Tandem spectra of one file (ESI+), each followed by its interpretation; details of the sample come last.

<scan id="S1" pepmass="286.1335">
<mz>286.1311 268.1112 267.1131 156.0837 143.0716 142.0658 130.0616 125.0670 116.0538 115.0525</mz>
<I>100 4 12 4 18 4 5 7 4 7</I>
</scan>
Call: Tentative composition C19H16N3+. RT 490 s.

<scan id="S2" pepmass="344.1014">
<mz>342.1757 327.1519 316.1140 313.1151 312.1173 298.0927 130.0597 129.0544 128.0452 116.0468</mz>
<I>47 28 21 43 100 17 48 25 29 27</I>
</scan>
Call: Losses from the precursor: CH2O2 to 298.0927. Formula: undetermined. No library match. RT 638 s.

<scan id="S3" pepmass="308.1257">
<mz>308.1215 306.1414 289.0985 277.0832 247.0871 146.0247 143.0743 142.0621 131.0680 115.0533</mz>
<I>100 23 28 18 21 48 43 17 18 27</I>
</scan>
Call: Losses from the precursor: CH5N to 277.0832. Formula: undetermined. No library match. RT 566 s.

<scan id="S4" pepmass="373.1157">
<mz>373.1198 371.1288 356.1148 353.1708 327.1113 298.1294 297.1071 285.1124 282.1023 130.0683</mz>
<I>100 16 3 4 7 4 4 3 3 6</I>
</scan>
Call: Losses from the precursor: CH2O2 to 327.1113. Formula: undetermined. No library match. RT 598 s.

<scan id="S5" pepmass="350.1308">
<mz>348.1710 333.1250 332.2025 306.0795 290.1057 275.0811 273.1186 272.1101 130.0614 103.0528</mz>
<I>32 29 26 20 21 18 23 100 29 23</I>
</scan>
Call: Losses from the precursor: C2H4O2 to 290.1057. Formula: undetermined. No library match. RT 535 s.

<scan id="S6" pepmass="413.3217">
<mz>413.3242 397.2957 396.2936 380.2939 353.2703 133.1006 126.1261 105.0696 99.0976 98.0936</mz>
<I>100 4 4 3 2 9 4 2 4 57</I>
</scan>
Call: Tentative composition C27H42NO2+. What was isolated is the M+1 isotope of that ion. RT 668 s.

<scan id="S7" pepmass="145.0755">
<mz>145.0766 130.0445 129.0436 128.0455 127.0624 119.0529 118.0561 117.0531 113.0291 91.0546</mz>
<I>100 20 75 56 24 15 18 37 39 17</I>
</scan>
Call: Likely formula C9H8N2 ([M+H]+, ion C9H9N2+). RT 503 s.

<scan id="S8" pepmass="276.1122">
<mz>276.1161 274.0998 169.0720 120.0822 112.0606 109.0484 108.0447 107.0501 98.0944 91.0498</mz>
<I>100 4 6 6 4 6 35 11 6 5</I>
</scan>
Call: Small ions: 98.0944 C6H12N+. Formula: undetermined. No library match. RT 459 s.

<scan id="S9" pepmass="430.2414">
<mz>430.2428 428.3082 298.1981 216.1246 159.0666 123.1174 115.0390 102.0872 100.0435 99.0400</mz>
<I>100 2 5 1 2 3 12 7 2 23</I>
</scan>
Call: Losses from the precursor: C5H8O4 to 298.1981. Small ions: 123.1174 C9H15+. Formula: undetermined. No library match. RT 511 s.

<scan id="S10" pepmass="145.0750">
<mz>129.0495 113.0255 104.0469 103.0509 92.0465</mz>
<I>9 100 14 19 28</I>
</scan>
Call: Candidate ion formulas, none certain: C9H9N2+ (38% of fragment height). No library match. RT 451 s.

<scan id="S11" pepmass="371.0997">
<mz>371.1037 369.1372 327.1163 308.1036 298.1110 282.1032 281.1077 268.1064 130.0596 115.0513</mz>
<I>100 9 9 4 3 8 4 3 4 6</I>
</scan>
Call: Formula: undetermined. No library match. RT 592 s.

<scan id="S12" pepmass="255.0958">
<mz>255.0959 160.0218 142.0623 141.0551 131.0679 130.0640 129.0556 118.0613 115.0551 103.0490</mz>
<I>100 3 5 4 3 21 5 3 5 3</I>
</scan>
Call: Candidate ion formulas, none certain: C11H15N2O5+ (89% of fragment height). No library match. RT 498 s.

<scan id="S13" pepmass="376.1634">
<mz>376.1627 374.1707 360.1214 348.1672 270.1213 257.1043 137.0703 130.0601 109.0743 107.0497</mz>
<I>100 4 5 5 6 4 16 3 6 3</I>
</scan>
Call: Losses from the precursor: CO to 348.1672. Candidate ion formulas, none certain: C22H22N3O3+ (72% of fragment height). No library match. RT 552 s.

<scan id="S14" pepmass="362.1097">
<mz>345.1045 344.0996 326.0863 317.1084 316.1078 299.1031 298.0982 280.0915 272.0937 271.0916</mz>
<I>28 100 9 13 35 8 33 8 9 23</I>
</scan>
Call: Losses from the precursor: H2O to 344.0996. Candidate ion formulas, none certain: C11H22N3NaO7P+ (87% of fragment height). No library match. RT 641 s.

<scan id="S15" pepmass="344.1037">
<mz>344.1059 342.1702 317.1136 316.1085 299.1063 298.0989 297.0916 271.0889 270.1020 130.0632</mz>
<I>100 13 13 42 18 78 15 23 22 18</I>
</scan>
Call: Losses from the precursor: CO to 316.1085, CH2O2 to 298.0989, C2H2O3 to 270.1020. Candidate ion formulas, none certain: C17H18N3O3S+ (84% of fragment height). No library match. RT 556 s.

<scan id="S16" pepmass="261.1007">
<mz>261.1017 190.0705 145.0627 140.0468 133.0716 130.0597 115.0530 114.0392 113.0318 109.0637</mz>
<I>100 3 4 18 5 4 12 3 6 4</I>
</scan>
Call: Tentatively Semaxanib, Cc1cc(C)c(C=C2C(O)=Nc3ccccc32)[nH]1 (C15H14N2O, [M+Na]+). RT 536 s.

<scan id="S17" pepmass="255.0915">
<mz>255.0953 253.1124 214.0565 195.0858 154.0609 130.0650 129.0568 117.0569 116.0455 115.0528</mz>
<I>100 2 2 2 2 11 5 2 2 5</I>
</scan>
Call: Candidate ion formulas, none certain: C10H15N4O2S+ (84% of fragment height). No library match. RT 496 s.

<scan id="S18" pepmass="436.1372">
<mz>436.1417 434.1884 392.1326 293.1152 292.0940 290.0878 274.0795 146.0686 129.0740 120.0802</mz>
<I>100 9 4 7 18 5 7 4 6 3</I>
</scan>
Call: Losses from the precursor: C6H10O5 to 274.0795. Formula: undetermined. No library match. RT 499 s.

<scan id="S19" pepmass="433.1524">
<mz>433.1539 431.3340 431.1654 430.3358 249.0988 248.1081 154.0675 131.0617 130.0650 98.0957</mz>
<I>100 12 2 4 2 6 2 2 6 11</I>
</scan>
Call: Small ions: 98.0957 C6H12N+. Formula: undetermined. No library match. RT 614 s.

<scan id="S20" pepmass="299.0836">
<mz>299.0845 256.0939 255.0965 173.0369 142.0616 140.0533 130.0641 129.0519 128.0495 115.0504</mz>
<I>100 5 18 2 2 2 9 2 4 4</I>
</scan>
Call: Candidate ion formulas, none certain: C10H16N2NaO7+ (74% of fragment height). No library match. RT 487 s.

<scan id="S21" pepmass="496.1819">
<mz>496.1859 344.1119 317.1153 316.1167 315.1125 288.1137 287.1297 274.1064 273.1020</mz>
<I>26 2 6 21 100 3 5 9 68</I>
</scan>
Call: Candidate ion formulas, none certain: C23H30NO11+ (87% of fragment height). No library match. RT 650 s.

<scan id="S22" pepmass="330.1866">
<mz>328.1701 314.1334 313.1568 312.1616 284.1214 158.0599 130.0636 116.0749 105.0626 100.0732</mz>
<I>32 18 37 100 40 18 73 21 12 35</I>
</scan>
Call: Losses from the precursor: NH3 to 313.1568. Formula: undetermined. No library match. RT 523 s.

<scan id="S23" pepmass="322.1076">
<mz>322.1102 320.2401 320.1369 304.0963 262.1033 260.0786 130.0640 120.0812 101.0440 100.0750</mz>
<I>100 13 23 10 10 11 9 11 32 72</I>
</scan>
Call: Losses from the precursor: H2O to 304.0963. Formula: undetermined. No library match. RT 467 s.

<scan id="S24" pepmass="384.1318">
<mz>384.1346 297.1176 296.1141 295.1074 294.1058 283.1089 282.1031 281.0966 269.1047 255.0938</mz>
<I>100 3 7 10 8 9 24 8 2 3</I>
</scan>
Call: Candidate ion formulas, none certain: C21H17F3N3O+ (97% of fragment height). The first would be C21H16F3N3O as [M+H]+. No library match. RT 639 s.

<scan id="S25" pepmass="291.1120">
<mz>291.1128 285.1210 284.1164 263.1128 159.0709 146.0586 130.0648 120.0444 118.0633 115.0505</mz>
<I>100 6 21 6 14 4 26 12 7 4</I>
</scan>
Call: Likely formula C18H14N2O2 ([M+H]+, ion C18H15N2O2+). RT 549 s.

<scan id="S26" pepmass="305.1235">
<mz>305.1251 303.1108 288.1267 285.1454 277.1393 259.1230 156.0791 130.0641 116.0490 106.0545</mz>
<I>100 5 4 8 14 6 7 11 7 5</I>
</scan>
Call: Formula: undetermined. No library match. RT 548 s.

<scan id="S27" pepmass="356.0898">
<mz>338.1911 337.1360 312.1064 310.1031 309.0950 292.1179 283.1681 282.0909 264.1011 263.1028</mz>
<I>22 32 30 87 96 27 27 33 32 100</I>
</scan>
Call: Candidate ion formulas, none certain: C15H19NO7P+ (52% of fragment height). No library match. RT 579 s.

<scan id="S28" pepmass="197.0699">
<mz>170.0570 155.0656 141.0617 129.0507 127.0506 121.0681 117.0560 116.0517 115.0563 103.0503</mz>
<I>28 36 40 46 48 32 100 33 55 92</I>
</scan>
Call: Losses from the precursor: HCN to 170.0570. Formula: undetermined. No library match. RT 441 s.

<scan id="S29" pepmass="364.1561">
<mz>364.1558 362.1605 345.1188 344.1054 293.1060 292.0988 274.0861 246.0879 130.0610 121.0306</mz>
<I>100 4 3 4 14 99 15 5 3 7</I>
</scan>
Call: Candidate ion formulas, none certain: C22H22NO4+ (70% of fragment height); C19H26NO4S+ (73% of fragment height). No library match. RT 655 s.

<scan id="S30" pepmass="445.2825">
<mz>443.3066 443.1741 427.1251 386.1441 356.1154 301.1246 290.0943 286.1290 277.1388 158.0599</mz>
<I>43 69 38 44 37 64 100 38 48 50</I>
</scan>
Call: Formula: undetermined. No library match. RT 598 s.

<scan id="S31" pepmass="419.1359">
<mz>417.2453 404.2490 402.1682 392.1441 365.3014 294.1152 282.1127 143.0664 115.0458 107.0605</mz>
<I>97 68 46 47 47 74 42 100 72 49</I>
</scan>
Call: Formula: undetermined. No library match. RT 640 s.

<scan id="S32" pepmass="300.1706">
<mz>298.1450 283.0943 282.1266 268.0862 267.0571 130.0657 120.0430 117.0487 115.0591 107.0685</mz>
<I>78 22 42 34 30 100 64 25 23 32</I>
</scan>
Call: Formula: undetermined. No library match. RT 584 s.

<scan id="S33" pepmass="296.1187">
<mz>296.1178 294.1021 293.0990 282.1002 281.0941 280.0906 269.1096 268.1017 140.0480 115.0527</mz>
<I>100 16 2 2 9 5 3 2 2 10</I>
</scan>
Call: Likely formula C20H13N3 ([M+H]+, ion C20H14N3+). RT 636 s.

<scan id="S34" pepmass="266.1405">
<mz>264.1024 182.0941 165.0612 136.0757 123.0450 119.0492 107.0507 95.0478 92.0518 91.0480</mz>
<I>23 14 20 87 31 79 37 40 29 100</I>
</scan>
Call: Formula: undetermined. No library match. RT 563 s.

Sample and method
Organism: Bacteria (unidentified marine isolate)
Mass spectrometer: micrOTOF-Q II
Study design: Marine bacteria isolates were grown in A1 liquid medium and extracted with ethyl acetate for molecular networking. Isolates are annotated with insecticidal and cytotoxic activity and origin.
Insecticidal activity class: C
Method: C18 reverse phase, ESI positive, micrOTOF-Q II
Medium: A1 liquid medium
Extract: ethyl acetate
Material: bacterial culture extract
Data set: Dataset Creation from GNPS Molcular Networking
